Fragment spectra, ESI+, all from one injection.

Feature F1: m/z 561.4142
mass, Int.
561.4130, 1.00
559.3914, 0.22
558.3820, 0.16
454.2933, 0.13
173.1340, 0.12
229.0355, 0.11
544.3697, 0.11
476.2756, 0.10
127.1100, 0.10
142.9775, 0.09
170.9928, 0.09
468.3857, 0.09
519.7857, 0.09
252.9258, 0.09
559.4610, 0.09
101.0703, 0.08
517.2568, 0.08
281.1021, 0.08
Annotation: Ion formula probably C34H57O6+. Eluted at 297 s.

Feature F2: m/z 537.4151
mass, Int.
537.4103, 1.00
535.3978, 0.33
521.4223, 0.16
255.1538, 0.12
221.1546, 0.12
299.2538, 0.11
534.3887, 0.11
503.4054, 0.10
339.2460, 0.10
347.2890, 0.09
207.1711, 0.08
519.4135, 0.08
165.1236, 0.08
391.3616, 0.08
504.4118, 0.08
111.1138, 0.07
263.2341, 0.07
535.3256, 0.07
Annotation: No annotation. Eluted at 328 s.

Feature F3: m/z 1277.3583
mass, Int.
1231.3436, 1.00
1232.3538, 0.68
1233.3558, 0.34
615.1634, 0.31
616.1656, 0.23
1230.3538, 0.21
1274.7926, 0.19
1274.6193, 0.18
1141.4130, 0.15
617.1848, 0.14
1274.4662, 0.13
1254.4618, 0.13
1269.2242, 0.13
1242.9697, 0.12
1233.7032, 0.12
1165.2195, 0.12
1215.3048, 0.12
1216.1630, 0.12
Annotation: Mass differences fit CO2 to 1233.3558, CH2O2 to 1231.3436. Eluted at 237 s.

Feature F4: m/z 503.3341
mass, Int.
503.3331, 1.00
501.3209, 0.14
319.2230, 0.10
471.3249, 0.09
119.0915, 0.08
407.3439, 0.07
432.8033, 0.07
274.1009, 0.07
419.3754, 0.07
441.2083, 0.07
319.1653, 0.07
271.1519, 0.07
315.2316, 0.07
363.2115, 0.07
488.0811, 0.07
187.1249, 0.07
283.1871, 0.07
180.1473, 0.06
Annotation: Ion formula probably C25H52KO7+. This ion alone may not settle the call. Eluted at 291 s.

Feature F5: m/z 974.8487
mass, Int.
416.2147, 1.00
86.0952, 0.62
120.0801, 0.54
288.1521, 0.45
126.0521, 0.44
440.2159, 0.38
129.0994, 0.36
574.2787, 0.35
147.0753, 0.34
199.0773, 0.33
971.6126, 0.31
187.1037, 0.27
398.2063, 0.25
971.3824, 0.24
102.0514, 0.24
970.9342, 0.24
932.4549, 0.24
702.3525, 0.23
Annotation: Low-mass fragments fit 120.0801 C8H10N+, 86.0952 C5H12N+. Eluted at 217 s.

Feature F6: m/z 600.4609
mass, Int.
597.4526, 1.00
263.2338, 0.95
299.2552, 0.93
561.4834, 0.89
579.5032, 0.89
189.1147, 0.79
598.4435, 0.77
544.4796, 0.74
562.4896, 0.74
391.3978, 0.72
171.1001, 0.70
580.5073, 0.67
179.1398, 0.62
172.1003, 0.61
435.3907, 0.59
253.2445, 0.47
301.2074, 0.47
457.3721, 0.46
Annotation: Unassigned. Eluted at 365 s.

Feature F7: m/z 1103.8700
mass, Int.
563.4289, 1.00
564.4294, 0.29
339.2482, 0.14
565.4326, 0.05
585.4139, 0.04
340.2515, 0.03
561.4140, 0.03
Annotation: Ion formula probably C64H120NaO12+. This ion alone may not settle the call. Some main peaks are unassigned, so the spectrum may be mixed. Eluted at 329 s.

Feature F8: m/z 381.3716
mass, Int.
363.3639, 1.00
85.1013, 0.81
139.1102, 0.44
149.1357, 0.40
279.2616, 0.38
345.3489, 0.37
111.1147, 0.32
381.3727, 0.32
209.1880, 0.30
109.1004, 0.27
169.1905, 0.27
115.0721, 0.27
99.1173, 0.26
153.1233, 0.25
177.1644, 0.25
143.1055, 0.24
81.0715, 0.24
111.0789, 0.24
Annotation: Ion formula probably C25H49O2+. A better scan would help confirm this. Eluted at 351 s.

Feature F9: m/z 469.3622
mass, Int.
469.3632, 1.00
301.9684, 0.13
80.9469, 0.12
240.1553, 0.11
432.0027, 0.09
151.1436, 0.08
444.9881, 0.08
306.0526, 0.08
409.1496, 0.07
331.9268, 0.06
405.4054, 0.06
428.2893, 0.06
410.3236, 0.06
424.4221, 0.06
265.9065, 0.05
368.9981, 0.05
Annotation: Ion formula probably C29H50NaO3+. This ion alone may not settle the call. Eluted at 389 s.

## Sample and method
Species: Homo sapiens
MS platform: maXis
Study: DrugMetabolism
Tags: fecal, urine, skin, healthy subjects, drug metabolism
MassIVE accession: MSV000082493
